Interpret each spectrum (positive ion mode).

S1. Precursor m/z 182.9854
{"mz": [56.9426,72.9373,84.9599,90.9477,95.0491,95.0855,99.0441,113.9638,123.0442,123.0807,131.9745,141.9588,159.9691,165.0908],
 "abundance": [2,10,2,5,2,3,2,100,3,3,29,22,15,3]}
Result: Likely inorganic or metal-containing ion. Retention 2.7 min.

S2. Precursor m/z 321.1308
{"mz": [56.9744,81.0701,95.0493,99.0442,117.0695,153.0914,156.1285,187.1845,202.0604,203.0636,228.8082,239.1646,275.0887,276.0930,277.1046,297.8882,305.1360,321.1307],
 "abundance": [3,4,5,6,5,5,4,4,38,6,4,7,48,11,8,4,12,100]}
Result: Ion C15H22NaO6+, likely [M+Na]+ of C15H22O6; structure open. Retention 2.8 min.
Assigned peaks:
81.0701: C6H9+
95.0493: C6H7O+
99.0442: C5H7O2+
117.0695: C9H9+
153.0914: C9H13O2+
202.0604: C10H11NaO3+•
275.0887: C13H16NaO5+ (C2H6O lost)
277.1046: C13H18NaO5+ (C2H4O lost)
321.1307: precursor

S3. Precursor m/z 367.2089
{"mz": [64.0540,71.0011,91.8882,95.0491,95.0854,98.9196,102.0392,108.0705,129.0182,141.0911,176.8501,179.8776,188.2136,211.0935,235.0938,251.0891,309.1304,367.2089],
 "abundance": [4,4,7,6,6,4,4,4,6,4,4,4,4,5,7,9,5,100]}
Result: Tentative composition C18H32NaO6+. Retention 2.8 min.
Assigned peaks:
95.0491: C6H7O+
95.0854: C7H11+
129.0182: C5H5O4+
141.0911: C8H13O2+
211.0935: C9H16NaO4+
235.0938: C11H16NaO4+
251.0891: C11H16NaO5+
309.1304: C14H22NaO6+ (C4H10 lost)
367.2089: precursor

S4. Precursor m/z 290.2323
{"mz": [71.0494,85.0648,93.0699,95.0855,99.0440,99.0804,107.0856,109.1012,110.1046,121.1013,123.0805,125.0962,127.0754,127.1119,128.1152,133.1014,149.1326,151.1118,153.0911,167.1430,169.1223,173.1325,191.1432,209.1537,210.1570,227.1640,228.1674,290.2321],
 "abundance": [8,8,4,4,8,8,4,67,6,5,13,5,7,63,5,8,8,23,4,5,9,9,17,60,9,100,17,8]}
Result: Ion C15H32NO4+, likely [M+NH4]+ of C15H28O4; structure open. Retention 2.8 min.
Assigned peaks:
71.0494: C4H7O+
85.0648: C5H9O+
99.0440: C5H7O2+
99.0804: C6H11O+
109.1012: C8H13+
121.1013: C9H13+
123.0805: C8H11O+
125.0962: C8H13O+
127.0754: C7H11O2+
127.1119: C8H15O+
133.1014: C10H13+
149.1326: C11H17+
151.1118: C10H15O+
173.1325: C13H17+
191.1432: C13H19O+ (C2H13NO3 lost)
209.1537: C13H21O2+ (C2H11NO2 lost)
227.1640: C13H23O3+ (C2H9NO lost)
290.2321: precursor

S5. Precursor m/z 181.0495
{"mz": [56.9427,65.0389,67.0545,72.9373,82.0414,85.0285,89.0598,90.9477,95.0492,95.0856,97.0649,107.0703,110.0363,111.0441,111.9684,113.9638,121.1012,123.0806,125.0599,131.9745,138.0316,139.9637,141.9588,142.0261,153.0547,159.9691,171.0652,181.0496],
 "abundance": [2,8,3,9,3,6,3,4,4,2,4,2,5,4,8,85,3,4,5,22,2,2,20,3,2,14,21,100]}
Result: The ion is C9H9O4+. Some main peaks are unassigned, so the spectrum may be mixed. Retention 2.8 min.

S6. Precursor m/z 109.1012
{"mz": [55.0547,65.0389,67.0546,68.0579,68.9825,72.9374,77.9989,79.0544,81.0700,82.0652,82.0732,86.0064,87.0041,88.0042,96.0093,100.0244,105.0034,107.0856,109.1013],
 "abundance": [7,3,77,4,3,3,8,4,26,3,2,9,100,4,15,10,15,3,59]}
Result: The ion is C8H13+. This scan alone may not settle the call. Retention 2.8 min.

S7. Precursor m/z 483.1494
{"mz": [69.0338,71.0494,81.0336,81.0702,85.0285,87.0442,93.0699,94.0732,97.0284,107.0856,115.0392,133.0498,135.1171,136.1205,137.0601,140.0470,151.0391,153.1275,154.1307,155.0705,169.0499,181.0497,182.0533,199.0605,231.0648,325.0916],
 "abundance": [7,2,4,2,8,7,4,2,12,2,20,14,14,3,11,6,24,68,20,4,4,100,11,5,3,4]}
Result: Tentatively 4-Hydroxy-2-methoxyphenol 1-O-(6-O-syringoyl)glucoside, COc1cc(O)ccc1OC1OC(COC(=O)c2cc(OC)c(O)c(OC)c2)C(O)C(O)C1O or a related isomer (C22H26O12, [M+H]+). Likely class: Tannins. Retention 2.8 min.
Ranked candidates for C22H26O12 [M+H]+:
COc1cc(OC2OC(COC(=O)c3cc(OC)c(O)c(OC)c3)C(O)C(O)C2O)ccc1O: 0.13
4-Hydroxy-2-methoxyphenol 1-O-(6-O-syringoyl)glucoside, COc1cc(O)ccc1OC1OC(COC(=O)c2cc(OC)c(O)c(OC)c2)C(O)C(O)C1O: 0.07
something else: 0.80
Assigned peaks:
69.0338: C4H5O+
85.0285: C4H5O2+
87.0442: C4H7O2+
93.0699: C7H9+
97.0284: C5H5O2+
115.0392: C5H7O3+
133.0498: C5H9O4+
135.1171: C10H15+
137.0601: C8H9O2+
151.0391: C8H7O3+
153.1275: C10H17O+
155.0705: C8H11O3+
169.0499: C8H9O4+
181.0497: C9H9O4+
199.0605: C9H11O5+
325.0916: C15H17O8+

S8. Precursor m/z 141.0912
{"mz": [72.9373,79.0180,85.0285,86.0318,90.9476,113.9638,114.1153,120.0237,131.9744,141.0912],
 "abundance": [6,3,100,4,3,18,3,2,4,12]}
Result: Tentative composition C8H13O2+. Retention 2.8 min.
Ranked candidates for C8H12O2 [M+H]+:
6-methylhept-5-ene-2,4-dione, CC(=O)CC(=O)C=C(C)C: 0.08
butyl buta-2,3-dienoate, C=C=CC(=O)OCCCC: 0.03
something else: 0.89
Assigned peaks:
85.0285: C4H5O2+ (C4H8 lost)
141.0912: precursor

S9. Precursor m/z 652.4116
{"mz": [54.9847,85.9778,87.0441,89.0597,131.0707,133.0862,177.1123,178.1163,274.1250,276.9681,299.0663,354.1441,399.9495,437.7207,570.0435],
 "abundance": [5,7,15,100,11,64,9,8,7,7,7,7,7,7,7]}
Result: [M+NH4]+ of C28H58O15; best candidate, uncertain: HO-PEG14-OH, OCCOCCOCCOCCOCCOCCOCCOCCOCCOCCOCCOCCOCCOCCO. Likely class: Organooxygen compounds. Retention 2.9 min.
Ranked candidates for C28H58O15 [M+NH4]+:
HO-PEG14-OH, OCCOCCOCCOCCOCCOCCOCCOCCOCCOCCOCCOCCOCCOCCO: 0.60
something else: 0.40
Assigned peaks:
87.0441: C4H7O2+
89.0597: C4H9O2+
131.0707: C6H11O3+
133.0862: C6H13O3+
177.1123: C8H17O4+

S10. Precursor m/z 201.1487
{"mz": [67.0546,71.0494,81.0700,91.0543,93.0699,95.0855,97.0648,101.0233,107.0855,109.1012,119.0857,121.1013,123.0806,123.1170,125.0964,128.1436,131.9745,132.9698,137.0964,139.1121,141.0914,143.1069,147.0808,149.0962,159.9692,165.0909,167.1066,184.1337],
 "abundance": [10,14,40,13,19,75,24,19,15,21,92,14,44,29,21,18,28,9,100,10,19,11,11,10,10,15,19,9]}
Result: Ion C11H21O3+, likely [M+H]+ of C11H20O3; structure open. Retention 2.9 min.
Assigned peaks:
67.0546: C5H7+
71.0494: C4H7O+
81.0700: C6H9+
91.0543: C7H7+
93.0699: C7H9+
95.0855: C7H11+
97.0648: C6H9O+
101.0233: C4H5O3+
107.0855: C8H11+ (C3H10O3 lost)
109.1012: C8H13+ (C3H8O3 lost)
119.0857: C9H11+ (C2H10O3 lost)
121.1013: C9H13+ (C2H8O3 lost)
123.0806: C8H11O+ (C3H10O2 lost)
123.1170: C9H15+ (C2H6O3 lost)
125.0964: C8H13O+ (C3H8O2 lost)
137.0964: C9H13O+ (C2H8O2 lost)
139.1121: C9H15O+ (C2H6O2 lost)
141.0914: C8H13O2+ (C3H8O lost)
143.1069: C8H15O2+ (C3H6O lost)
149.0962: C10H13O+ (CH8O2 lost)
167.1066: C10H15O2+ (CH6O lost)

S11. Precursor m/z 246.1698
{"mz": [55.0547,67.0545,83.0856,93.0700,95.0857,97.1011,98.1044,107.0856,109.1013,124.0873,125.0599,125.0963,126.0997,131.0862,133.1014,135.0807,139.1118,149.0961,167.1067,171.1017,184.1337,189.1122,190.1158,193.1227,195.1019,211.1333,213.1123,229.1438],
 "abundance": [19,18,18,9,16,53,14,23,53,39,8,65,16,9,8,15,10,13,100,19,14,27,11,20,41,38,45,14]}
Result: Ion C12H24NO4+, likely [M+NH4]+ of C12H20O4; structure open. Retention 2.9 min.
Assigned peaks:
55.0547: C4H7+
67.0545: C5H7+
83.0856: C6H11+
93.0700: C7H9+
95.0857: C7H11+
97.1011: C7H13+
107.0856: C8H11+
109.1013: C8H13+
125.0599: C7H9O2+
125.0963: C8H13O+
131.0862: C10H11+
133.1014: C10H13+
135.0807: C9H11O+
139.1118: C9H15O+
149.0961: C10H13O+ (C2H11NO3 lost)
167.1067: C10H15O2+ (C2H9NO2 lost)
171.1017: C9H15O3+ (C3H9NO lost)
184.1337: C10H18NO2+ (C2H6O2 lost)
189.1122: C9H17O4+ (C3H7N lost)
193.1227: C12H17O2+ (2 H2O + NH3 lost)
211.1333: C12H19O3+ (H2O + NH3 lost)
229.1438: C12H21O4+ (NH3 lost)

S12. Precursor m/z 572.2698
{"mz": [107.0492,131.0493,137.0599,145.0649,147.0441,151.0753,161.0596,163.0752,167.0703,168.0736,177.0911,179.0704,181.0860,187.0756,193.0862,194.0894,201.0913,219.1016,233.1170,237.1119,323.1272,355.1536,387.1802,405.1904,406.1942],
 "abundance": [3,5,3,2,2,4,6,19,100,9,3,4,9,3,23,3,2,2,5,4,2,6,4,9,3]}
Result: Tentatively Ssioriside, COc1cc(CC(CO)C(COC2OCC(O)C(O)C2O)Cc2cc(OC)c(O)c(OC)c2)cc(OC)c1O or a related isomer (C27H38O12, [M+NH4]+). Likely class: Lignan glycosides. Retention 2.9 min.
Ranked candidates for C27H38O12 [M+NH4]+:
Ssioriside, COc1cc(CC(CO)C(COC2OCC(O)C(O)C2O)Cc2cc(OC)c(O)c(OC)c2)cc(OC)c1O: 0.69
something else: 0.31
Assigned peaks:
131.0493: C9H7O+
161.0596: C10H9O2+
163.0752: C10H11O2+
167.0703: C9H11O3+
181.0860: C10H13O3+
193.0862: C11H13O3+
233.1170: C14H17O3+
237.1119: C13H17O4+
405.1904: C22H29O7+

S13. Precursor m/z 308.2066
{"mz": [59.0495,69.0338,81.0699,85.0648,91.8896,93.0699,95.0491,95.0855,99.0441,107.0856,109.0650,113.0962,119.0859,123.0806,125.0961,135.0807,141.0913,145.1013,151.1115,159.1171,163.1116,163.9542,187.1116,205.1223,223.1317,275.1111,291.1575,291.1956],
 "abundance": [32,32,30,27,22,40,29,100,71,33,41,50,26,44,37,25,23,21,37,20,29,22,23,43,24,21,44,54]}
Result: Ion C14H30NO6+, likely [M+NH4]+ of C14H26O6; structure open. Retention 2.9 min.
Assigned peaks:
59.0495: C3H7O+
69.0338: C4H5O+
81.0699: C6H9+
85.0648: C5H9O+
93.0699: C7H9+
95.0491: C6H7O+
95.0855: C7H11+
99.0441: C5H7O2+
107.0856: C8H11+
109.0650: C7H9O+
113.0962: C7H13O+
119.0859: C9H11+
123.0806: C8H11O+
125.0961: C8H13O+
135.0807: C9H11O+
141.0913: C8H13O2+
145.1013: C11H13+
151.1115: C10H15O+
159.1171: C12H15+
163.1116: C11H15O+
205.1223: C13H17O2+

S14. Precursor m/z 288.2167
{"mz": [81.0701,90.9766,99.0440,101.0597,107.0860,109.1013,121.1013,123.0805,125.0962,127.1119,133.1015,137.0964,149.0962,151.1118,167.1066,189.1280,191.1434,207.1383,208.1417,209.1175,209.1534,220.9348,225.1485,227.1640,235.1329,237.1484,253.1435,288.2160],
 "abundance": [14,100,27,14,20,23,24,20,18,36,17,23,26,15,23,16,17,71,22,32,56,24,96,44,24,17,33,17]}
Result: Tentative composition C15H30NO4+. Retention 3.0 min.
Assigned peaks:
81.0701: C6H9+
99.0440: C5H7O2+
101.0597: C5H9O2+
107.0860: C8H11+
109.1013: C8H13+
121.1013: C9H13+
123.0805: C8H11O+
125.0962: C8H13O+
127.1119: C8H15O+
133.1015: C10H13+
137.0964: C9H13O+
149.0962: C10H13O+
151.1118: C10H15O+
189.1280: C13H17O+ (C2H13NO3 lost)
191.1434: C13H19O+ (C2H11NO3 lost)
207.1383: C13H19O2+ (C2H11NO2 lost)
209.1534: C13H21O2+ (C2H9NO2 lost)
225.1485: C13H21O3+ (C2H9NO lost)
227.1640: C13H23O3+ (C2H7NO lost)
288.2160: precursor

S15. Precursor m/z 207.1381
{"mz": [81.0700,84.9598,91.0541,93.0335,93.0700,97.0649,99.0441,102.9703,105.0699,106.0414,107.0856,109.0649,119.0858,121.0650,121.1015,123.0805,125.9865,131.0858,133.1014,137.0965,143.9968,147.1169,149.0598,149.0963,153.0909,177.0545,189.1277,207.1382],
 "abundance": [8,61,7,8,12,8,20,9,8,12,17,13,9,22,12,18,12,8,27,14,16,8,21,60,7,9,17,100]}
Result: The ion is C13H19O2+. Retention 3.0 min.
Assigned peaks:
81.0700: C6H9+
91.0541: C7H7+
93.0335: C6H5O+
93.0700: C7H9+
97.0649: C6H9O+
99.0441: C5H7O2+
105.0699: C8H9+
106.0414: C7H6O+•
107.0856: C8H11+
109.0649: C7H9O+ (C6H10O lost)
119.0858: C9H11+ (C4H8O2 lost)
121.0650: C8H9O+ (C5H10O lost)
121.1015: C9H13+ (C4H6O2 lost)
123.0805: C8H11O+ (C5H8O lost)
131.0858: C10H11+ (C3H8O2 lost)
133.1014: C10H13+ (C3H6O2 lost)
137.0965: C9H13O+ (C4H6O lost)
147.1169: C11H15+ (C2H4O2 lost)
149.0598: C9H9O2+ (C4H10 lost)
149.0963: C10H13O+ (C3H6O lost)
153.0909: C9H13O2+ (C4H6 lost)
189.1277: C13H17O+ (H2O lost)
207.1382: precursor

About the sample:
Organism: Homo sapiens
Acquired on: Q Exactive
Preparation in this study: Swab extracts dissolved in methanol:water (50:50); 5 ul injection; Q Exactive Thermo mass spectrometer, LC-MS/MS.
Study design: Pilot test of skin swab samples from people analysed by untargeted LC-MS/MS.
Sample: extract: methanol:water (50:50); material: skin swab; method: Q Exactive, LC-MS/MS
Title: CMI Loreal pilot swab samples test
Repository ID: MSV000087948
